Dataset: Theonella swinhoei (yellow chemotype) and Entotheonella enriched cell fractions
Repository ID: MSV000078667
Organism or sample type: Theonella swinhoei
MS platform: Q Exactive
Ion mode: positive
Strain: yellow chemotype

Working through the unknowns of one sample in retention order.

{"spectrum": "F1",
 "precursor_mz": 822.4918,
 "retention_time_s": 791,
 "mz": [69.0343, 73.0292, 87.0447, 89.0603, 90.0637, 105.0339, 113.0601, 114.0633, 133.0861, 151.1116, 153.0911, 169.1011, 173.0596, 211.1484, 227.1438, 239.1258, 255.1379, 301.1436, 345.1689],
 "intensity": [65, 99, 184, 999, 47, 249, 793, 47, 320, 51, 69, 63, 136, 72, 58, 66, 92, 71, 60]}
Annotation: Low-mass fragments fit 89.0603 C4H9O2+, 87.0447 C4H7O2+, 73.0292 C3H5O2+. Commonly read as 89.0603 (polyethylene glycol unit), though other structures fit.

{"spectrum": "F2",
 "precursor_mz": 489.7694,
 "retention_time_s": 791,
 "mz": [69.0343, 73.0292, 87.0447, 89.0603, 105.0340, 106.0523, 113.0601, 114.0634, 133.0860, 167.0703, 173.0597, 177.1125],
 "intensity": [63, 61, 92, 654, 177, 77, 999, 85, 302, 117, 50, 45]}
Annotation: Low-mass fragments fit 89.0603 C4H9O2+, 87.0447 C4H7O2+, 73.0292 C3H5O2+. Commonly read as 89.0603 (polyethylene glycol unit), though other structures fit.

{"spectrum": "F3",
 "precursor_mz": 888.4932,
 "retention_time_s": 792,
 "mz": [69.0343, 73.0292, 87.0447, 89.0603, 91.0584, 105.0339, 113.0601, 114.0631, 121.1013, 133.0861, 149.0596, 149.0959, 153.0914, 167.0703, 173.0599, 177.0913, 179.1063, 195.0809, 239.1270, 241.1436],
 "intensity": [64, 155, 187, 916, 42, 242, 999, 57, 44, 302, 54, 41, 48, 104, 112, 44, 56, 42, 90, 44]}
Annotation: Low-mass fragments fit 89.0603 C4H9O2+, 87.0447 C4H7O2+, 73.0292 C3H5O2+. Commonly read as 89.0603 (polyethylene glycol unit), though other structures fit.

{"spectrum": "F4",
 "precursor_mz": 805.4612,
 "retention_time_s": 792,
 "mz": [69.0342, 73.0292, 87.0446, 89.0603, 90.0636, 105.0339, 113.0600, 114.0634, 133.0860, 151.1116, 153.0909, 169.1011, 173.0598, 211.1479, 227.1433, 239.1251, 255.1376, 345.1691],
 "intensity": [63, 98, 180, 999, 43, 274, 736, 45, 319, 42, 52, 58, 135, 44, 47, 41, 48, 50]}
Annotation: Low-mass fragments fit 89.0603 C4H9O2+, 87.0446 C4H7O2+, 73.0292 C3H5O2+. Commonly read as 89.0603 (polyethylene glycol unit), though other structures fit.

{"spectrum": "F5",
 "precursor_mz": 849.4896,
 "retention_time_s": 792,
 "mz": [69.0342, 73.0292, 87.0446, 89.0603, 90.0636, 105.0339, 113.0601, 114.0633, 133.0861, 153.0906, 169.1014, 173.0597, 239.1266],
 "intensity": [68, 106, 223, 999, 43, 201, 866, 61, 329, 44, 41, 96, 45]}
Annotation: Low-mass fragments fit 89.0603 C4H9O2+, 87.0446 C4H7O2+, 73.0292 C3H5O2+. Commonly read as 89.0603 (polyethylene glycol unit), though other structures fit.

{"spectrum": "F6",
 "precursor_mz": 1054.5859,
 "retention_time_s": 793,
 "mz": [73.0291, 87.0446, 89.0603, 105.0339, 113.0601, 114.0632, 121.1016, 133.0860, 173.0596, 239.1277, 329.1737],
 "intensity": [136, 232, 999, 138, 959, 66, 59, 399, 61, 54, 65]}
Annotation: Low-mass fragments fit 89.0603 C4H9O2+, 87.0446 C4H7O2+, 73.0291 C3H5O2+. Commonly read as 89.0603 (polyethylene glycol unit), though other structures fit.

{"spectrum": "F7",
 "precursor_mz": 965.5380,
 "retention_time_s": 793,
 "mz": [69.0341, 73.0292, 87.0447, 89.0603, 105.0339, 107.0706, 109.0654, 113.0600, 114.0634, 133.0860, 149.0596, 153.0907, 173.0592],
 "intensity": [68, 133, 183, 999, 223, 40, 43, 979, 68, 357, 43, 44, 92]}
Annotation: Low-mass fragments fit 89.0603 C4H9O2+, 87.0447 C4H7O2+, 73.0292 C3H5O2+. Commonly read as 89.0603 (polyethylene glycol unit), though other structures fit.

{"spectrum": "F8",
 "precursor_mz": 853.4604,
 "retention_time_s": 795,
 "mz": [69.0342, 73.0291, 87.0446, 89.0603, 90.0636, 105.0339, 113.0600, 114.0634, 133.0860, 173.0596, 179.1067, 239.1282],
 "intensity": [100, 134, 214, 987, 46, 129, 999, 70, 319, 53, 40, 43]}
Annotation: Low-mass fragments fit 89.0603 C4H9O2+, 87.0446 C4H7O2+, 73.0291 C3H5O2+. Commonly read as 89.0603 (polyethylene glycol unit), though other structures fit.

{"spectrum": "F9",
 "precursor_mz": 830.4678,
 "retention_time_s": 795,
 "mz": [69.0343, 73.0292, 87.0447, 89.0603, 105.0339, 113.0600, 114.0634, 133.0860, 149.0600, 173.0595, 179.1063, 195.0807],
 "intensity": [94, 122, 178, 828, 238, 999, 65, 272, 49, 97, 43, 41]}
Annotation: Low-mass fragments fit 89.0603 C4H9O2+, 87.0447 C4H7O2+, 73.0292 C3H5O2+. Commonly read as 89.0603 (polyethylene glycol unit), though other structures fit.

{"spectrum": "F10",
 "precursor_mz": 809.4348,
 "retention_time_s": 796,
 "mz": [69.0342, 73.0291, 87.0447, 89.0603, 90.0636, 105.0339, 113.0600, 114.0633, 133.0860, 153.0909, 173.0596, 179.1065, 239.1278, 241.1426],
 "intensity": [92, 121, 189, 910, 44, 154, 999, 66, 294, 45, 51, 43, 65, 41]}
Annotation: Low-mass fragments fit 89.0603 C4H9O2+, 87.0447 C4H7O2+, 73.0291 C3H5O2+. Commonly read as 89.0603 (polyethylene glycol unit), though other structures fit.

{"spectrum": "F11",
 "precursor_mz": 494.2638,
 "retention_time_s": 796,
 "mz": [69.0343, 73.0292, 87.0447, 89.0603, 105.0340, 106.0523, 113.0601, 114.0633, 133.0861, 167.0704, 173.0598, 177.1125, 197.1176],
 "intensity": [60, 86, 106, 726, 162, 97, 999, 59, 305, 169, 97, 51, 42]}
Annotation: Low-mass fragments fit 89.0603 C4H9O2+, 87.0447 C4H7O2+, 73.0292 C3H5O2+. Commonly read as 89.0603 (polyethylene glycol unit), though other structures fit.

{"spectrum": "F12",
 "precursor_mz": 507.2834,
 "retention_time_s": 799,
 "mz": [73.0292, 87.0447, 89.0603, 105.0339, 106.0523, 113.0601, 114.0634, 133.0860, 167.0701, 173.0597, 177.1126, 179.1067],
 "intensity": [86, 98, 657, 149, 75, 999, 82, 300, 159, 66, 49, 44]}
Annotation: Low-mass fragments fit 89.0603 C4H9O2+, 87.0447 C4H7O2+, 73.0292 C3H5O2+. Commonly read as 89.0603 (polyethylene glycol unit), though other structures fit. Tentative formulas, best first: C24H43O11+ 0.10.

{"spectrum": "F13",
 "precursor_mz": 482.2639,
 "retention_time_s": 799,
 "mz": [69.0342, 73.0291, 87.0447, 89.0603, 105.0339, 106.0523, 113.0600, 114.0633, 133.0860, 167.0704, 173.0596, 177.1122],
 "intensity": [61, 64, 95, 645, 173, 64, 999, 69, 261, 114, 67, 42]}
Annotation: Low-mass fragments fit 89.0603 C4H9O2+, 87.0447 C4H7O2+, 73.0291 C3H5O2+. Commonly read as 89.0603 (polyethylene glycol unit), though other structures fit. Tentative formulas, best first: C21H40NO11+ 0.08.

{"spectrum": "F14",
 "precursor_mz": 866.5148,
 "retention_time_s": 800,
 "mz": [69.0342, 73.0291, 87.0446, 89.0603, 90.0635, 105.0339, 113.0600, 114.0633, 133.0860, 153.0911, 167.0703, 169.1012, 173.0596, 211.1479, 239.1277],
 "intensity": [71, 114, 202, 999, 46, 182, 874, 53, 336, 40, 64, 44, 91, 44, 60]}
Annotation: Low-mass fragments fit 89.0603 C4H9O2+, 87.0446 C4H7O2+, 73.0291 C3H5O2+. Commonly read as 89.0603 (polyethylene glycol unit), though other structures fit.

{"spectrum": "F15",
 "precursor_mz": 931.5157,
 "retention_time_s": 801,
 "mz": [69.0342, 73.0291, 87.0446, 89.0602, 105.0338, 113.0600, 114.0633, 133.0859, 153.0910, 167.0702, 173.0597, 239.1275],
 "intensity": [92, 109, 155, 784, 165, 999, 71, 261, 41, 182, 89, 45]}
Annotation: Low-mass fragments fit 89.0602 C4H9O2+, 87.0446 C4H7O2+, 73.0291 C3H5O2+. Commonly read as 89.0602 (polyethylene glycol unit), though other structures fit.

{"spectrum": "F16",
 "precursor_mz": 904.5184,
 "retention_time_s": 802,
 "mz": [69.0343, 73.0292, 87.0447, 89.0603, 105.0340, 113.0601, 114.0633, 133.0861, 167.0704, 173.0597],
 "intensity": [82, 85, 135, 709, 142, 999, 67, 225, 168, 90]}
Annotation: Low-mass fragments fit 89.0603 C4H9O2+, 87.0447 C4H7O2+, 73.0292 C3H5O2+. Commonly read as 89.0603 (polyethylene glycol unit), though other structures fit.

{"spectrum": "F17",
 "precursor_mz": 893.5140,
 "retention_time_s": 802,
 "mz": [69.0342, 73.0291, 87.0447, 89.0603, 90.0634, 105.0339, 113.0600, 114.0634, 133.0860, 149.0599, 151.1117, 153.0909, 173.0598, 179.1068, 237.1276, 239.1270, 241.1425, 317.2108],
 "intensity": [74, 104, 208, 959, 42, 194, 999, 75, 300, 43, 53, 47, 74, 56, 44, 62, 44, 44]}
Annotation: Low-mass fragments fit 89.0603 C4H9O2+, 87.0447 C4H7O2+, 73.0291 C3H5O2+. Commonly read as 89.0603 (polyethylene glycol unit), though other structures fit.

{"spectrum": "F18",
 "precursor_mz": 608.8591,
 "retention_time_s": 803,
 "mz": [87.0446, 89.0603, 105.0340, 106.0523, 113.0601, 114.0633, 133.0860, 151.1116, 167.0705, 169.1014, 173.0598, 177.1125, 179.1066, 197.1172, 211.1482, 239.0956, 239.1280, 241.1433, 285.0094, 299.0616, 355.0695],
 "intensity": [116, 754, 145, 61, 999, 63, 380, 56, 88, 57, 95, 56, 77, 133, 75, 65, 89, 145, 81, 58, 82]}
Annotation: Low-mass fragments fit 89.0603 C4H9O2+, 87.0446 C4H7O2+. Commonly read as 89.0603 (polyethylene glycol unit), though other structures fit.

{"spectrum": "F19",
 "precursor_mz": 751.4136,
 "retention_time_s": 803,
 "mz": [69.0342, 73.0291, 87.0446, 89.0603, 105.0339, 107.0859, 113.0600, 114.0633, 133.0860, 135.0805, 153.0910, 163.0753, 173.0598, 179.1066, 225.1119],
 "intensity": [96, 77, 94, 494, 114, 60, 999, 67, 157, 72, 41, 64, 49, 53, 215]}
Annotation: Low-mass fragments fit 89.0603 C4H9O2+, 87.0446 C4H7O2+, 73.0291 C3H5O2+. Commonly read as 89.0603 (polyethylene glycol unit), though other structures fit. Tentative formulas, best first: C36H63O16+ 0.27.

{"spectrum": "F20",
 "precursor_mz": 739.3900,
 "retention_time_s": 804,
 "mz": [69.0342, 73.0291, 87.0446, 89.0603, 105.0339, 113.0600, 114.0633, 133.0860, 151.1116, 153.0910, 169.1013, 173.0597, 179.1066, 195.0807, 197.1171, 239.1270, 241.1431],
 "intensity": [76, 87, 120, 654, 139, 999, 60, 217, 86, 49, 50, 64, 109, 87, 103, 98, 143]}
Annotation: Low-mass fragments fit 89.0603 C4H9O2+, 87.0446 C4H7O2+, 73.0291 C3H5O2+. Commonly read as 89.0603 (polyethylene glycol unit), though other structures fit. Tentative formulas, best first: C38H59O14+ 0.16.

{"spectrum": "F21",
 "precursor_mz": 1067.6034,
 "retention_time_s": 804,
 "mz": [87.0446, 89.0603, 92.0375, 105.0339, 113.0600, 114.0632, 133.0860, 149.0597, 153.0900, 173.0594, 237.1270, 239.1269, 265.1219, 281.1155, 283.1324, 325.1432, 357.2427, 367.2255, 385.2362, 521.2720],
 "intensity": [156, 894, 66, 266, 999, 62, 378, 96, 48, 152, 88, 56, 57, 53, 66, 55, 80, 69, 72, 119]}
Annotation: Low-mass fragments fit 89.0603 C4H9O2+, 87.0446 C4H7O2+. Commonly read as 89.0603 (polyethylene glycol unit), though other structures fit.

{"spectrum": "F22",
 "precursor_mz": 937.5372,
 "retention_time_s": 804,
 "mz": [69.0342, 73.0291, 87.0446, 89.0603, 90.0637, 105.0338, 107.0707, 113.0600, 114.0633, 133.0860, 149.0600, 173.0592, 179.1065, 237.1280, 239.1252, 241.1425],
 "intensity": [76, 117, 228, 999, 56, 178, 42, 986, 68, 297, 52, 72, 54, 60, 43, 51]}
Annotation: Low-mass fragments fit 89.0603 C4H9O2+, 87.0446 C4H7O2+, 73.0291 C3H5O2+. Commonly read as 89.0603 (polyethylene glycol unit), though other structures fit.
